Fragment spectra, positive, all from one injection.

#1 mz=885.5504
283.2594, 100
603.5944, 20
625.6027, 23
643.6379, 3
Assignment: Ion formula probably C45H83NaO13P+. This scan alone may not settle the call. Much of the strong signal is not assigned to this ion. Retention 17.0 min.

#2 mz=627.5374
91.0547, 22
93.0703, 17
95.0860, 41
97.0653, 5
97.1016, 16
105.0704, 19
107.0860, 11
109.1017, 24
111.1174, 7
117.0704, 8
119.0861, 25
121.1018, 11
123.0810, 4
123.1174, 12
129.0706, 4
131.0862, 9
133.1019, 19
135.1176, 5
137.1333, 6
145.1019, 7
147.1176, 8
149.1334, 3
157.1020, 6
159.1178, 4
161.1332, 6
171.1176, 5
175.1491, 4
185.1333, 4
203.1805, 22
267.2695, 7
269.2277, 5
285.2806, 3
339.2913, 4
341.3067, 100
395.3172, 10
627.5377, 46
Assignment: Ion formula probably C41H71O4+. Retention 17.1 min.
Annotated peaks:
  627.5377: precursor
  395.3172: C24H43O4+
  341.3067: C21H41O3+
  269.2277: C20H29+
  267.2695: C18H35O+
  203.1805: C15H23+
  175.1491: C13H19+
  171.1176: C13H15+
  161.1332: C12H17+
  157.1020: C12H13+
  147.1176: C11H15+
  145.1019: C11H13+
  137.1333: C10H17+
  135.1176: C10H15+
  133.1019: C10H13+
  131.0862: C10H11+
  123.1174: C9H15+
  121.1018: C9H13+
  119.0861: C9H11+
  117.0704: C9H9+
  111.1174: C8H15+
  109.1017: C8H13+
  107.0860: C8H11+
  105.0704: C8H9+
  97.1016: C7H13+
  97.0653: C6H9O+
  95.0860: C7H11+
  93.0703: C7H9+
  91.0547: C7H7+

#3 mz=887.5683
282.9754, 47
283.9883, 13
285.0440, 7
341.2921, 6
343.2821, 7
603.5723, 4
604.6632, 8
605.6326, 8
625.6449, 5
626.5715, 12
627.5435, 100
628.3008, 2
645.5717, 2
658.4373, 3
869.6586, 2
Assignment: Ion formula probably C47H84O13P+. This scan alone may not settle the call. Retention 17.1 min.

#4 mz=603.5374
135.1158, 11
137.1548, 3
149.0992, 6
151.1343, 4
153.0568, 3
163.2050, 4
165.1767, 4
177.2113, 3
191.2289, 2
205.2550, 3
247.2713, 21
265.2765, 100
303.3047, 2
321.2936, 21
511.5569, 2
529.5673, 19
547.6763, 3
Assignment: Ion formula probably C39H71O4+. Much of the strong signal is not assigned to this ion. Retention 17.2 min.

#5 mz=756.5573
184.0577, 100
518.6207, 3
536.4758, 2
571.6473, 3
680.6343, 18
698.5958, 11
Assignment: Ion formula probably C42H79NO8P+. This scan alone may not settle the call. Retention 17.2 min.

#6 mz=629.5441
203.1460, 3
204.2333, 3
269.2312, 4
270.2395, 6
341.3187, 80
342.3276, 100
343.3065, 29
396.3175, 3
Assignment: Ion formula probably C41H71O4+. The selected precursor is its M+2 isotope peak. Retention 17.3 min.

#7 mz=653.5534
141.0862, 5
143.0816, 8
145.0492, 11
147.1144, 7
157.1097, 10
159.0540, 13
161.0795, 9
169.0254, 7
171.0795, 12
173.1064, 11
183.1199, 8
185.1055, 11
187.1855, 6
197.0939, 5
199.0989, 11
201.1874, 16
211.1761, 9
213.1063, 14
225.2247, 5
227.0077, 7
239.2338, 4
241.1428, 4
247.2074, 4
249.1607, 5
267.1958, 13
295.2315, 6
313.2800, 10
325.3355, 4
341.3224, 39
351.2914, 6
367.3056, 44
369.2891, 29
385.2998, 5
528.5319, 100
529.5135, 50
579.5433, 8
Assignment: The ion is C43H73O4+. This scan alone may not settle the call. Much of the strong signal is not assigned to this ion. Retention 17.4 min.

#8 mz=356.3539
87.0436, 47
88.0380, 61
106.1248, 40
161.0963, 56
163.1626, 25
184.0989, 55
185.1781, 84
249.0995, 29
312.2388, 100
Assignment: C22H46NO2+; most likely C22H45NO2 as [M+H]+. No structure assigned. Retention 17.4 min.

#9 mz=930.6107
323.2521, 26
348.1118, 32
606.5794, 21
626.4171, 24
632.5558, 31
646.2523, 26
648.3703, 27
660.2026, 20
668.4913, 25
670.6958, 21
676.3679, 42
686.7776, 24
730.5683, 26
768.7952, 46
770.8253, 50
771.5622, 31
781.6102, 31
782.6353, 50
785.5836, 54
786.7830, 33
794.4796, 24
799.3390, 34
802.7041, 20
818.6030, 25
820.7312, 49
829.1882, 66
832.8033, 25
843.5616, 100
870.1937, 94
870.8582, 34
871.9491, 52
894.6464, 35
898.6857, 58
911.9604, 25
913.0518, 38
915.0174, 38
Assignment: Ion formula probably C49H89NO13P+. Retention 17.5 min.

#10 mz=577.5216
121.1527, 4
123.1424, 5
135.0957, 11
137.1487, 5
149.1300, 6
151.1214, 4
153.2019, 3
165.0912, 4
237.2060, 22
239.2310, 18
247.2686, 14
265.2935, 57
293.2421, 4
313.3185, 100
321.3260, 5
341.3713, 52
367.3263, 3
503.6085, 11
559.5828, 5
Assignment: Ion formula probably C37H69O4+. Much of the strong signal is not assigned to this ion. Retention 17.5 min.

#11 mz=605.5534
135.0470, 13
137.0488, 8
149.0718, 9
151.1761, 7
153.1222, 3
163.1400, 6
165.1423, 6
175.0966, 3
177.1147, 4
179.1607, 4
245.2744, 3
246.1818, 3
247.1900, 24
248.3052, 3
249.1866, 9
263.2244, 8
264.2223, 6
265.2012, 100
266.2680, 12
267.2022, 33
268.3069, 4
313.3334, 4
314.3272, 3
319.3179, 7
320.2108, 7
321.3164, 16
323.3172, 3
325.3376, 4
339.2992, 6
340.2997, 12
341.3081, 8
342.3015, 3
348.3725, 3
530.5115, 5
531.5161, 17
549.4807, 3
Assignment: Ion formula probably C39H73O4+. Much of the strong signal is not assigned to this ion. Retention 17.6 min.

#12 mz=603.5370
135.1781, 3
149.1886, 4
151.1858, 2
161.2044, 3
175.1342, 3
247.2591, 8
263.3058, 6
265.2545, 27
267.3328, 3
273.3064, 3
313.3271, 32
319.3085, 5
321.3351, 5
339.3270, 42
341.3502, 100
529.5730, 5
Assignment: Ion formula probably C39H71O4+. Much of the strong signal is not assigned to this ion. Retention 17.7 min.

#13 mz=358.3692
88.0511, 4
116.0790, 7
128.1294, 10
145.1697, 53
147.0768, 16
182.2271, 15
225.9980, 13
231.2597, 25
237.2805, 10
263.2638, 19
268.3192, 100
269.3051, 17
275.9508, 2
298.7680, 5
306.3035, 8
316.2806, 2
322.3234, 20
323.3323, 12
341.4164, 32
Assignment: Ion formula probably C22H48NO2+. Much of the strong signal is not assigned to this ion. Retention 17.7 min.

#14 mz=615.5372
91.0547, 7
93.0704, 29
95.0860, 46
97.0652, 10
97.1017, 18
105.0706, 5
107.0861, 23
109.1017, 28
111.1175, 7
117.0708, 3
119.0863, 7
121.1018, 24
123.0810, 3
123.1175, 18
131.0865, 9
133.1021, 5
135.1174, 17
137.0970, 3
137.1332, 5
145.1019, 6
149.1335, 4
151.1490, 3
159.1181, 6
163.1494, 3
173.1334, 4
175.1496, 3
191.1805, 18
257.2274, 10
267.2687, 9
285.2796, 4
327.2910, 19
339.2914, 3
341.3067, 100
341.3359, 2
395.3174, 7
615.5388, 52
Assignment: Ion formula probably C40H71O4+. Class: Glycerolipids. Retention 17.7 min.
Annotated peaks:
  615.5388: precursor
  395.3174: C24H43O4+
  341.3067: C21H41O3+
  327.2910: C20H39O3+
  285.2796: C18H37O2+
  267.2687: C18H35O+
  257.2274: C19H29+
  191.1805: C14H23+
  173.1334: C13H17+
  159.1181: C12H15+
  145.1019: C11H13+
  137.1332: C10H17+
  135.1174: C10H15+
  133.1021: C10H13+
  131.0865: C10H11+
  123.1175: C9H15+
  121.1018: C9H13+
  119.0863: C9H11+
  111.1175: C8H15+
  109.1017: C8H13+
  107.0861: C8H11+
  105.0706: C8H9+
  97.1017: C7H13+
  97.0652: C6H9O+
  95.0860: C7H11+
  93.0704: C7H9+
  91.0547: C7H7+

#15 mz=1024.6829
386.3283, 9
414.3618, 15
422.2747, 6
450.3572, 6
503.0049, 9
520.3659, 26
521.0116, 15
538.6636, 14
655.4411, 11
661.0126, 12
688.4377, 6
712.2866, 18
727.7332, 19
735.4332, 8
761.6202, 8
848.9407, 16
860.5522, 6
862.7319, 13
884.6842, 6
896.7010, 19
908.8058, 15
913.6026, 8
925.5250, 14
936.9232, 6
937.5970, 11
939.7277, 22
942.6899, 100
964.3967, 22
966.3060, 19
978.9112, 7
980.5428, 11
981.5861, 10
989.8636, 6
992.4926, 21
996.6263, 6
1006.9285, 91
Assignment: Ion formula probably C52H98NO18+. This scan alone may not settle the call. Much of the strong signal is not assigned to this ion. Retention 17.9 min.

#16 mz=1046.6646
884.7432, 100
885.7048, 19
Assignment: Ion formula probably C52H97NNaO18+. Another ion of the same compound would help confirm this. Retention 17.9 min.

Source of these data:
Species: Homo sapiens
Mass spectrometer: LTQ Orbitrap Velos
Sample: material: cells; time: 48 h; strain: HEK293T; treatment: viral protein NSP5 plasmid
Project: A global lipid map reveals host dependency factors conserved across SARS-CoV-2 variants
